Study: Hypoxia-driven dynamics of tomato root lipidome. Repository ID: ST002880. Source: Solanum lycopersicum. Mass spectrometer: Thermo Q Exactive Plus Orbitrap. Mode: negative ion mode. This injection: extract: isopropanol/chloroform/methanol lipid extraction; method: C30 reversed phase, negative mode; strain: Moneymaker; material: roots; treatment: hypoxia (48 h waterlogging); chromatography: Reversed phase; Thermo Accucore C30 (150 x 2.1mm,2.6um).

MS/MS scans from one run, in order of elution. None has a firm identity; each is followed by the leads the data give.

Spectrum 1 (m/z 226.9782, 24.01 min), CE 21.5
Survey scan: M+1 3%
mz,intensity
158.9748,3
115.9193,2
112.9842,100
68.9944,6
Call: Reads as inorganic or metal-containing ion. A better scan would help confirm this. Estimated probability 0.78.

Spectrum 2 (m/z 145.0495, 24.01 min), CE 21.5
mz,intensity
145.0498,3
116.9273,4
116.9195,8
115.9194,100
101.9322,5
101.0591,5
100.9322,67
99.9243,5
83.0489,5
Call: Reads as inorganic or metal-containing ion. Estimated probability 0.80. The spectrum may be mixed.

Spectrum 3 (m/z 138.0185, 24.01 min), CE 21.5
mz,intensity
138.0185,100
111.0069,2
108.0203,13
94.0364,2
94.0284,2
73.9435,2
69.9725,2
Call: Reads as inorganic or metal-containing ion. A better scan would help confirm this. Estimated probability 0.78.

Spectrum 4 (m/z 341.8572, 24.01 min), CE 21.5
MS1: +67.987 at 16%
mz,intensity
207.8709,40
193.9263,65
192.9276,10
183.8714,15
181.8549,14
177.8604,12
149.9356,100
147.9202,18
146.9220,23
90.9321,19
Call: Reads as inorganic or metal-containing ion. Estimated probability 0.80.

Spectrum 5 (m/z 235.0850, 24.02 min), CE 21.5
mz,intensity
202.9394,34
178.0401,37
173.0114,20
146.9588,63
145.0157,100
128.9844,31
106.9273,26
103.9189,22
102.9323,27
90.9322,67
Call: Reads as inorganic or metal-containing ion. A better scan would help confirm this. Estimated probability 0.78.

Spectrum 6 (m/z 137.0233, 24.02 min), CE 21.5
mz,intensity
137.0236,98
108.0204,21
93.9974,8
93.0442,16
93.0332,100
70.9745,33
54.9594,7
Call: Reads as inorganic or metal-containing ion. A better scan would help confirm this. Estimated probability 0.78. The spectrum may be mixed.

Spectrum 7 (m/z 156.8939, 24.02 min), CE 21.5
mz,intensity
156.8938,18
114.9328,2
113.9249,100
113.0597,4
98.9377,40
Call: Reads as inorganic or metal-containing ion. Estimated probability 0.80. The spectrum may be mixed.

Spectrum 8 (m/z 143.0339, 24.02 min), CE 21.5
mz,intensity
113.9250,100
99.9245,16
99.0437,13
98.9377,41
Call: Reads as inorganic or metal-containing ion. Estimated probability 0.80. The spectrum may be mixed.

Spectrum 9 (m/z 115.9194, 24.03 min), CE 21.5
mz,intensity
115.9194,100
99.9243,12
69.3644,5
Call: Reads as inorganic or metal-containing ion. A better scan would help confirm this. Estimated probability 0.78.

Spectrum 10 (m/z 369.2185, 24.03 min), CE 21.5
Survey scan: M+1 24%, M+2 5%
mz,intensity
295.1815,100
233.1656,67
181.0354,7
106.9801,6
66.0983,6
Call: Ion formula probably C22H29N2O3-. Estimated probability 0.62.
Annotated peaks: 295.1815 C19H23N2O-; 233.1656 C14H21N2O-

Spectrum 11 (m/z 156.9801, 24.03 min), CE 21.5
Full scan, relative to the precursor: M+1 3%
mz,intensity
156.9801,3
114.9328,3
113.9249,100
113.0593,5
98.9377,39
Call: Reads as inorganic or metal-containing ion. Estimated probability 0.80.

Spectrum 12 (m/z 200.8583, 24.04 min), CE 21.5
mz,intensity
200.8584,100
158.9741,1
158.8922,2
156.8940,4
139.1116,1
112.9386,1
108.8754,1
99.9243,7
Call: Reads as inorganic or metal-containing ion. Estimated probability 0.80.

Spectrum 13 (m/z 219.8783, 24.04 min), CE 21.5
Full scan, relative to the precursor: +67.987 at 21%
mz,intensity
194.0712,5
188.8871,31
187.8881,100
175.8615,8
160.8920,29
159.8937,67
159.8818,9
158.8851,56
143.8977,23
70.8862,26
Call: Reads as inorganic or metal-containing ion. Estimated probability 0.80.

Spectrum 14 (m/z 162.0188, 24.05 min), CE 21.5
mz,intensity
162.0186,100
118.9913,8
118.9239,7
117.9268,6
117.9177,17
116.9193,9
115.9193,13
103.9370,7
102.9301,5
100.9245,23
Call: Reads as inorganic or metal-containing ion. Estimated probability 0.80. The spectrum may be mixed.

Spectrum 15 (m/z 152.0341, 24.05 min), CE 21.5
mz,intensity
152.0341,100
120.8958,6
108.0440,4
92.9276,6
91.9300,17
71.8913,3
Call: Reads as inorganic or metal-containing ion. A better scan would help confirm this. Estimated probability 0.78.

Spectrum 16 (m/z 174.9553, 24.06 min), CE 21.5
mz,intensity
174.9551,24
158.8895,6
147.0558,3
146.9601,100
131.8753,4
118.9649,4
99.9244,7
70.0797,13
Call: Reads as inorganic or metal-containing ion. Estimated probability 0.80.

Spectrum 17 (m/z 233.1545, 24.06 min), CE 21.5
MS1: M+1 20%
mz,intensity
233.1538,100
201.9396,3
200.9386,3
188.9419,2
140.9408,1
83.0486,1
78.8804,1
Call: Reads as inorganic or metal-containing ion. A better scan would help confirm this. Estimated probability 0.78.

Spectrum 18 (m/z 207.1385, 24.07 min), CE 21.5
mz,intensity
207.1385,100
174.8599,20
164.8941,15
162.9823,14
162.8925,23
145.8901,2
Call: Reads as inorganic or metal-containing ion. Estimated probability 0.80. The spectrum may be mixed.

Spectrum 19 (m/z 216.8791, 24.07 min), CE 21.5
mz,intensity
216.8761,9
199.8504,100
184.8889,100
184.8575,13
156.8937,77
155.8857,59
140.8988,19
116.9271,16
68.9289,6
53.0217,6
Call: Reads as inorganic or metal-containing ion. Estimated probability 0.80. The spectrum may be mixed.

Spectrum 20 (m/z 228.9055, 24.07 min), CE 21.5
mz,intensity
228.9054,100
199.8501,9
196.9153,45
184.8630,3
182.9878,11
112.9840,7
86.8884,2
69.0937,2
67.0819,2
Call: Reads as inorganic or metal-containing ion. Estimated probability 0.80.

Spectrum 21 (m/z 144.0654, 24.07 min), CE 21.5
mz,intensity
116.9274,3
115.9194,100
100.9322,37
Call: Reads as inorganic or metal-containing ion. Estimated probability 0.80.

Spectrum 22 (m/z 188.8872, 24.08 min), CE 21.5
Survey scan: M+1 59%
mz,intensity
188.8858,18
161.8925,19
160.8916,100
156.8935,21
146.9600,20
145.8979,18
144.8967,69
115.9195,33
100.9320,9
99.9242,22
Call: Reads as inorganic or metal-containing ion. Estimated probability 0.80.

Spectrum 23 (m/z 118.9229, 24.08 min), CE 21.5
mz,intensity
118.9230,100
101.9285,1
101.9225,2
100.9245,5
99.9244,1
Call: Reads as inorganic or metal-containing ion. Estimated probability 0.80.

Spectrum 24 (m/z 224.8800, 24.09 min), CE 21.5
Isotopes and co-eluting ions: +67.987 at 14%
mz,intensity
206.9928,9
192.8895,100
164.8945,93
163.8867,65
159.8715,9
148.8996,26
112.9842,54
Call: Reads as inorganic or metal-containing ion. Estimated probability 0.80.

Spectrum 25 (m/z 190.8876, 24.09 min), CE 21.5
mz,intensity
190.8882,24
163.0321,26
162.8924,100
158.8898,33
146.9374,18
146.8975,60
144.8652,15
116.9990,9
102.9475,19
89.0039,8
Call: Reads as inorganic or metal-containing ion. Estimated probability 0.80. The spectrum may be mixed.

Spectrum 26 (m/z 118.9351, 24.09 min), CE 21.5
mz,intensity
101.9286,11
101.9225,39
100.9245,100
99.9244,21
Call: Reads as inorganic or metal-containing ion. A better scan would help confirm this. Estimated probability 0.78. The spectrum may be mixed.

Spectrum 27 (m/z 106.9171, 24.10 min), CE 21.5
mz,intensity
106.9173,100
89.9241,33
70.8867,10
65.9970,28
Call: Reads as inorganic or metal-containing ion. A better scan would help confirm this. Estimated probability 0.78.

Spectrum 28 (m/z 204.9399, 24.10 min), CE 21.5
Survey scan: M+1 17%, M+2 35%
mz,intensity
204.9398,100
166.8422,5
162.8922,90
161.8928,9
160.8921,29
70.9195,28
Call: Reads as inorganic or metal-containing ion. A better scan would help confirm this. Estimated probability 0.78.

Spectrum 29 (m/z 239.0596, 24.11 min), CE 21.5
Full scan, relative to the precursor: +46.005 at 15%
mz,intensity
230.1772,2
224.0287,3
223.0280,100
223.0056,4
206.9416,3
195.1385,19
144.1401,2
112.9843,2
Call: Formula candidates: C8H15O6S- (37% of fragment height).

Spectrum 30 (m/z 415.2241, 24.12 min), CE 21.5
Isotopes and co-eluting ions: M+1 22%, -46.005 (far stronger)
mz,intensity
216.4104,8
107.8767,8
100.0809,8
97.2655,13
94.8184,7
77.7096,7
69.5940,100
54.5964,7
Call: Ion formula probably C23H31N2O5-. Another ion of the same compound would help confirm this. Some main peaks are unassigned, so the spectrum may be mixed.

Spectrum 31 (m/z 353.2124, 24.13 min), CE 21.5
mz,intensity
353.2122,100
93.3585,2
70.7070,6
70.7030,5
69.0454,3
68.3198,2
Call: Ion formula probably C23H29O3-. A better scan would help confirm this.

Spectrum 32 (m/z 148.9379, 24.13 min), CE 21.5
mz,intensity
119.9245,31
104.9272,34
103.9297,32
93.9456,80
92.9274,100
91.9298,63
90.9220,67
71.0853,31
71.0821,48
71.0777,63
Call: Reads as inorganic or metal-containing ion. Estimated probability 0.80. The spectrum may be mixed.

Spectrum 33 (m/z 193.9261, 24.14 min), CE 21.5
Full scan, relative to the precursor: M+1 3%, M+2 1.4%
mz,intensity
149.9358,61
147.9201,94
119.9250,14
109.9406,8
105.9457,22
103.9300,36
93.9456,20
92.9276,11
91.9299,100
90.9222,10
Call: Reads as inorganic or metal-containing ion. Estimated probability 0.80.

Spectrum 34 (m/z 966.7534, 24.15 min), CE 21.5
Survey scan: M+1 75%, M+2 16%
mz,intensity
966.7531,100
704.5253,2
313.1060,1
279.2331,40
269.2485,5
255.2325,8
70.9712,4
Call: C56H105NO9P-; most likely C56H106NO9P as [M-H]-. No structure assigned. Class: Glycerophospholipids. Estimated probability 0.96.
Annotated peaks: 966.7531 C56H105NO9P- (precursor); 704.5253 C38H75NO8P-; 279.2331 C18H31O2-; 269.2485 C17H33O2-; 255.2325 C16H31O2-
Chance of each structure for C56H106NO9P [M-H]-: CCCCCC=CCC=CCCCCCCCC(=O)OC(COC(=O)CCCCCCCCCCCCCCCC)COP(=O)(O)OCCNC(=O)CCCCCCCCCCCCCCC 21%; CCCCCC=CCC=CCCCCCCCC(=O)OCC(COP(=O)(O)OCCNC(=O)CCCCCCCCCCCCCCC)OC(=O)CCCCCCCCCCCCCCCC 20%; CCCCCC=CCC=CCCCCCCCC(=O)OC(COC(=O)CCCCCCCCCCCCCCC)COP(=O)(O)OCCNC(=O)CCCCCCCCCCCCCCCC 4%; none of these 55%
